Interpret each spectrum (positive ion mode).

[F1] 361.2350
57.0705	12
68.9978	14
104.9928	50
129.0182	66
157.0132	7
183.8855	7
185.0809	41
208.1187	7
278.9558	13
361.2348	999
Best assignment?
Low-mass fragments fit 157.0132 C6H5O5+, 129.0182 C5H5O4+. CE 27.5.

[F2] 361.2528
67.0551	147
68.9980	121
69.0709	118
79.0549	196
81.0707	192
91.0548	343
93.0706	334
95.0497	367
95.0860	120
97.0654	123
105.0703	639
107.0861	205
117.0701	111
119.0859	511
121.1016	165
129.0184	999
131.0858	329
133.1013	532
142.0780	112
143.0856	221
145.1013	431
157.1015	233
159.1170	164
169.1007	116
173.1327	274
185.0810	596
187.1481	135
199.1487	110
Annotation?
Low-mass fragments fit 173.1327 C13H17+, 159.1170 C12H15+, 157.1015 C12H13+, 145.1013 C11H13+, 143.0856 C11H11+, 133.1013 C10H13+, 131.0858 C10H11+, 129.0184 C5H5O4+, 121.1016 C9H13+, 119.0859 C9H11+, 117.0701 C9H9+, 107.0861 C8H11+, 105.0703 C8H9+, 97.0654 C6H9O+, 95.0860 C7H11+, 95.0497 C6H7O+, 91.0548 C7H7+. CE 27.5.

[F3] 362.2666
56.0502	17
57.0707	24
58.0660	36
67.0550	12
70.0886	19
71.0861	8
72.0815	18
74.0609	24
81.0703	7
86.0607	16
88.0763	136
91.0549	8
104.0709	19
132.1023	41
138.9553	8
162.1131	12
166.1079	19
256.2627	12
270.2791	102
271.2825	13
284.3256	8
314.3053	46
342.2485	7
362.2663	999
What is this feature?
Low-mass fragments fit 166.1079 C6H16NO4+, 162.1131 C7H16NO3+, 132.1023 C6H14NO2+, 104.0709 C4H10NO2+, 88.0763 C4H10NO+, 81.0703 C6H9+, 71.0861 C5H11+. CE 27.5.

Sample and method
Source given for the study: Sagittaria trifolia
Instrument: Q Exactive
Title: Reference metabolome of Sagittaria trifolia, several tissues, redundant spectra removed
